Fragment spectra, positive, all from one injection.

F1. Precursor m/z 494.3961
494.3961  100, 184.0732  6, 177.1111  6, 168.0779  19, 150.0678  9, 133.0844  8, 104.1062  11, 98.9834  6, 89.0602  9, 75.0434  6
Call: Tentative composition C26H57NO5P+. RT 319 s.
Annotated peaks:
- 494.3961: C26H57NO5P+ (precursor)
- 184.0732: C5H15NO4P+
- 168.0779: C5H15NO3P+
- 104.1062: C5H14NO+
- 98.9834: H4O4P+
- 75.0434: C3H7O2+

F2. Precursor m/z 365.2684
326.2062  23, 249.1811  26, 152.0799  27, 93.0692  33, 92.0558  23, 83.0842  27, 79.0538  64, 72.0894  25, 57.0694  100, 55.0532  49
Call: Composition C22H37O4+; not identified further. RT 320 s.

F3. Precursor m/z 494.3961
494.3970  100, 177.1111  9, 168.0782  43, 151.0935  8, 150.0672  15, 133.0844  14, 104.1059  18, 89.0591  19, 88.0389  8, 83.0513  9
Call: Tentative composition C26H57NO5P+. RT 320 s.
Annotated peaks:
- 494.3970: C26H57NO5P+ (precursor)
- 168.0782: C5H15NO3P+
- 104.1059: C5H14NO+
- 88.0389: C3H6NO2+

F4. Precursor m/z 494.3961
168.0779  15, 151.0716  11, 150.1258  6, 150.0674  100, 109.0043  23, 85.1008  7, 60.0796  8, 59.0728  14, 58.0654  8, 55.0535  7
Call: Tentative composition C26H57NO5P+. RT 321 s.
Possible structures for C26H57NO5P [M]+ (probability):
- CCCCCCCCCCCCCCCCCCOCC(O)COP(=O)(O)CC[N+](C)(C)C: 0.08
- CCCCCCCCCCCCCCCCOCC(COP(=O)(O)CC[N+](C)(C)C)OCC (in silico): 0.05
- other: 0.87
Annotated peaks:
- 168.0779: C5H15NO3P+
- 109.0043: C2H6O3P+
- 85.1008: C6H13+
- 60.0796: C3H10N+
- 58.0654: C3H8N+
- 55.0535: C4H7+

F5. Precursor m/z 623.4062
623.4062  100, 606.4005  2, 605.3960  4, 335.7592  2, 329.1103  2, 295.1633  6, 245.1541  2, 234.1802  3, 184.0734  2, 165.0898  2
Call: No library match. No formula scored well. Mass differences fit H2O to 605.3960. RT 322 s.

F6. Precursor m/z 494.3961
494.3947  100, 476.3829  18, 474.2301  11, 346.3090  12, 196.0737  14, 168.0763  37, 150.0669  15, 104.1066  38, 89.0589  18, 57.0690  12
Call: Tentative composition C26H57NO5P+. This scan alone may not settle the call. RT 323 s.
Annotated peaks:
- 494.3947: C26H57NO5P+ (precursor)
- 476.3829: C26H55NO4P+ (loss of H2O)
- 346.3090: C23H40NO+
- 196.0737: C6H15NO4P+
- 104.1066: C5H14NO+
- 57.0690: C4H9+

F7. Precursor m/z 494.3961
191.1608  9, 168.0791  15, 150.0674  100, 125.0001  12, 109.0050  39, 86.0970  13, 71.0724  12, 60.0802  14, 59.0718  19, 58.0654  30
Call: Tentative composition C26H57NO5P+. RT 324 s.
Possible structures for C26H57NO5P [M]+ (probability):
- CCCCCCCCCCCCCCCCCCOCC(O)COP(=O)(O)CC[N+](C)(C)C: 0.08
- CCCCCCCCCCCCCCCCOCC(COP(=O)(O)CC[N+](C)(C)C)OCC (in silico): 0.05
- other: 0.87
Annotated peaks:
- 125.0001: C2H6O4P+
- 109.0050: C2H6O3P+
- 86.0970: C5H12N+
- 60.0802: C3H10N+
- 58.0654: C3H8N+

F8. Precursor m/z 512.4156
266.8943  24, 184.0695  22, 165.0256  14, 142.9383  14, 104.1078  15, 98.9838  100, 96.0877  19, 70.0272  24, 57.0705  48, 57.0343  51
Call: Composition C26H58NO8+; not identified further. This scan alone may not settle the call. Much of the strong signal is not assigned to this ion. RT 324 s.

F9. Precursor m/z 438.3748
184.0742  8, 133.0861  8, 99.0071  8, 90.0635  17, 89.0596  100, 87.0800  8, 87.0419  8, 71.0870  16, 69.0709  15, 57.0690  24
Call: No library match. No formula scored well. Small ions: 133.0861 C6H13O3+, 99.0071 C4H3O3+, 89.0596 C4H9O2+, 57.0690 C4H9+. Often a marker: 89.0596 (polyethylene glycol unit); isomers are possible. RT 325 s.

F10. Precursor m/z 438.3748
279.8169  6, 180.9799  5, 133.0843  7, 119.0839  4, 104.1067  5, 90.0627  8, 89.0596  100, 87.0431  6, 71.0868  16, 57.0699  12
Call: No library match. No formula scored well. Small ions: 89.0596 C4H9O2+, 87.0431 C4H7O2+, 57.0699 C4H9+. Often a marker: 89.0596 (polyethylene glycol unit); isomers are possible. RT 326 s.

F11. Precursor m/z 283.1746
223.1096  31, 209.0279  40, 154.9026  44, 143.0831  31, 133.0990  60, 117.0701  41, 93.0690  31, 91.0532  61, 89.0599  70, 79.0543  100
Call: [M+H]+ of C12H26O7; a weak lead is Hexaethylene glycol, OCCOCCOCCOCCOCCOCCO or something close to it. RT 326 s.
Possible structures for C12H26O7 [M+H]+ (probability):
- Hexaethylene glycol, OCCOCCOCCOCCOCCOCCO: 0.45
- other: 0.55
Annotated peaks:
- 117.0701: C9H9+
- 93.0690: C7H9+
- 91.0532: C7H7+
- 89.0599: C4H9O2+
- 79.0543: C6H7+

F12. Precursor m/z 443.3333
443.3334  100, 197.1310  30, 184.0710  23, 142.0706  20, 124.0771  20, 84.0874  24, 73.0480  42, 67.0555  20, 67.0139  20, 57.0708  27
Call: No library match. No formula scored well. RT 328 s.

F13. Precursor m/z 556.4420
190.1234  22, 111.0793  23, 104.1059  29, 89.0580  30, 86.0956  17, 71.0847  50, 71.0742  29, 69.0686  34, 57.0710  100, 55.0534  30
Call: Composition C28H62NO9+; not identified further. RT 328 s.

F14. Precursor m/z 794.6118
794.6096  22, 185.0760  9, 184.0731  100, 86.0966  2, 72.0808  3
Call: C46H85NO7P+; most likely C46H84NO7P as [M+H]+. No structure assigned. RT 328 s.
Annotated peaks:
- 794.6096: C46H85NO7P+ (precursor)
- 184.0731: C5H15NO4P+

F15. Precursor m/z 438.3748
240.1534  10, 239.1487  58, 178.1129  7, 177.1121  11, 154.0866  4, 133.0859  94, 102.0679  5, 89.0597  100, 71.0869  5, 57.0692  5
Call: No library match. No formula scored well. Small ions: 133.0859 C6H13O3+, 89.0597 C4H9O2+. Often a marker: 133.0859 (polyethylene glycol unit), 89.0597 (polyethylene glycol unit); isomers are possible. RT 331 s.

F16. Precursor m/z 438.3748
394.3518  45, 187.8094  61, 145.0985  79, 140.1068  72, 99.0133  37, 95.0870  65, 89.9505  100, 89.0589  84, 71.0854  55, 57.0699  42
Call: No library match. No formula scored well. Small ions: 140.1068 C8H14NO+, 89.0589 C4H9O2+, 71.0854 C5H11+, 57.0699 C4H9+. Often a marker: 89.0589 (polyethylene glycol unit); isomers are possible. RT 331 s.

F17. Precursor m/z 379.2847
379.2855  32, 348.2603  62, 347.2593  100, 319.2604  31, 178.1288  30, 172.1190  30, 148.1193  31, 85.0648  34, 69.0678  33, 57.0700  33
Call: Tentative composition C23H39O4+. RT 334 s.

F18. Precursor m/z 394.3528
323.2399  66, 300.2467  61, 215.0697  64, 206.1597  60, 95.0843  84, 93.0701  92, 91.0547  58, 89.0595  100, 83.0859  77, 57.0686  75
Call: Composition C21H48NO5+; not identified further. This scan alone may not settle the call. RT 335 s.

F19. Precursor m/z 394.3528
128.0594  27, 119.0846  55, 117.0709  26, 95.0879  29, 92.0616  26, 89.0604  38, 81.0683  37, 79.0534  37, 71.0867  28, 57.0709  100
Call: Tentative composition C21H48NO5+. RT 335 s.

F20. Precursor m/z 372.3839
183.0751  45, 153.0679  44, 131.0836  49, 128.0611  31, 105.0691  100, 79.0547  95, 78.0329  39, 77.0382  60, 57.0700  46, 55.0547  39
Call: Tentative composition C23H50NO2+. This scan alone may not settle the call. RT 337 s.

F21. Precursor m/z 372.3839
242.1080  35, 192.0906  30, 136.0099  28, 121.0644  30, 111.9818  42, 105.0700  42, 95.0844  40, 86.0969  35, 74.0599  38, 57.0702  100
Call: Tentative composition C23H50NO2+. RT 338 s.

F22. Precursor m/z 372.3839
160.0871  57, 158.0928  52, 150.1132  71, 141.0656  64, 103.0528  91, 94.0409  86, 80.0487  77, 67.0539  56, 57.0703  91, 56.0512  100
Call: Tentative composition C23H50NO2+. RT 338 s.

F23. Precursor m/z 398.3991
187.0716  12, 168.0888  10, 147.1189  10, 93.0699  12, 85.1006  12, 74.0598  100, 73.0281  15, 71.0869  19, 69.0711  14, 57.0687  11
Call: Tentative composition C25H52NO2+. RT 339 s.
Annotated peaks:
- 93.0699: C7H9+
- 85.1006: C6H13+
- 73.0281: C3H5O2+

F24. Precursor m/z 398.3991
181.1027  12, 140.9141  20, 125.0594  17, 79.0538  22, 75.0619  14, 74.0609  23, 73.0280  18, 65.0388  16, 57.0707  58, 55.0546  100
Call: Tentative composition C25H52NO2+. RT 340 s.
Annotated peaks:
- 79.0538: C6H7+
- 73.0280: C3H5O2+
- 65.0388: C5H5+
- 57.0707: C4H9+
- 55.0546: C4H7+

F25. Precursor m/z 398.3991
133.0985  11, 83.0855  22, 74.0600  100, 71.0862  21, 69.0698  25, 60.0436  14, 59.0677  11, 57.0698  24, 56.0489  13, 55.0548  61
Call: Tentative composition C25H52NO2+. RT 340 s.
Annotated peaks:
- 83.0855: C6H11+
- 71.0862: C5H11+
- 69.0698: C5H9+
- 57.0698: C4H9+
- 55.0548: C4H7+

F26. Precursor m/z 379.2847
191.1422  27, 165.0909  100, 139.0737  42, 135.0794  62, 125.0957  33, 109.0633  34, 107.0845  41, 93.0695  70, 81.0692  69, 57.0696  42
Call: Tentative composition C23H39O4+. RT 341 s.
Annotated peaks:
- 191.1422: C13H19O+
- 165.0909: C10H13O2+
- 135.0794: C9H11O+
- 125.0957: C8H13O+
- 107.0845: C8H11+
- 93.0695: C7H9+
- 81.0692: C6H9+
- 57.0696: C4H9+

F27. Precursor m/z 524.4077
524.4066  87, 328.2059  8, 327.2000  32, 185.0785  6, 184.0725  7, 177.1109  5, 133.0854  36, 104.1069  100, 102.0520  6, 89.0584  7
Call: C27H59NO6P+; most likely C27H58NO6P as [M+H]+. No structure assigned. Likely class: Glycerophospholipids. This scan alone may not settle the call. RT 341 s.
Possible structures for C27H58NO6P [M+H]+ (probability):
- Edelfosine, CCCCCCCCCCCCCCCCCCOCC(COP(=O)([O-])OCC[N+](C)(C)C)OC: 0.25
- other: 0.75
Annotated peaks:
- 524.4066: C27H59NO6P+ (precursor)
- 184.0725: C5H15NO4P+
- 104.1069: C5H14NO+

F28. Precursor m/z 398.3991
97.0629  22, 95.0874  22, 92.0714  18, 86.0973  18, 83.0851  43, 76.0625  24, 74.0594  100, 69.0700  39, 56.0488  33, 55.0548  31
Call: Tentative composition C25H52NO2+. RT 342 s.
Annotated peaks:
- 83.0851: C6H11+
- 74.0594: C3H8NO+
- 69.0700: C5H9+
- 56.0488: C3H6N+
- 55.0548: C4H7+

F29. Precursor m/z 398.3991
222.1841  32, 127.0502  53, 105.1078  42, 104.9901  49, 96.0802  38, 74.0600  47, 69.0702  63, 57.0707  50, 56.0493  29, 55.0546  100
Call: Tentative composition C25H52NO2+. RT 342 s.

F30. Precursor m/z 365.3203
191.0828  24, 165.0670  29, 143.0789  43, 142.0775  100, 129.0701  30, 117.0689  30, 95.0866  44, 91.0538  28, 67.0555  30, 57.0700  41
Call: Tentative composition C27H41+. This scan alone may not settle the call. RT 342 s.

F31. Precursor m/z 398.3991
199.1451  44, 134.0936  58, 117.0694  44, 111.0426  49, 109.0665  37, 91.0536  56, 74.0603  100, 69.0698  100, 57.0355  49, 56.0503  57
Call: Tentative composition C25H52NO2+. RT 350 s.

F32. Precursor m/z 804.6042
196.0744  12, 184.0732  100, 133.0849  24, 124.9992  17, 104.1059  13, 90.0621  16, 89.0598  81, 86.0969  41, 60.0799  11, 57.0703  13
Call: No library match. No formula scored well. Small ions: 104.1059 C5H14NO+, 89.0598 C4H9O2+, 86.0969 C5H12N+, 60.0799 C3H10N+, 57.0703 C4H9+. Often a marker: 89.0598 (polyethylene glycol unit); isomers are possible. RT 350 s.

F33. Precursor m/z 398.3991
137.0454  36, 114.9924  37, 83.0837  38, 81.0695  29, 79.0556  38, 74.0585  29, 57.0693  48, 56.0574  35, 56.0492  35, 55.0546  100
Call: Tentative composition C25H52NO2+. RT 351 s.

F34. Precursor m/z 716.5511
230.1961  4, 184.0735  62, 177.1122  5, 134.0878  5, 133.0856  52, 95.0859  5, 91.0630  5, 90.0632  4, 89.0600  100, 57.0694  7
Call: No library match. No formula scored well. Small ions: 95.0859 C7H11+, 89.0600 C4H9O2+, 57.0694 C4H9+. Often a marker: 89.0600 (polyethylene glycol unit); isomers are possible. RT 352 s.

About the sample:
Organism: Tunicata
MS platform: 6545 Q-TOF LC/MS
Preparation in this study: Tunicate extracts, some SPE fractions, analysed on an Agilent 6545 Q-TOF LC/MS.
Method: Agilent 6545 Q-TOF LC/MS
Material: tunicate
Project: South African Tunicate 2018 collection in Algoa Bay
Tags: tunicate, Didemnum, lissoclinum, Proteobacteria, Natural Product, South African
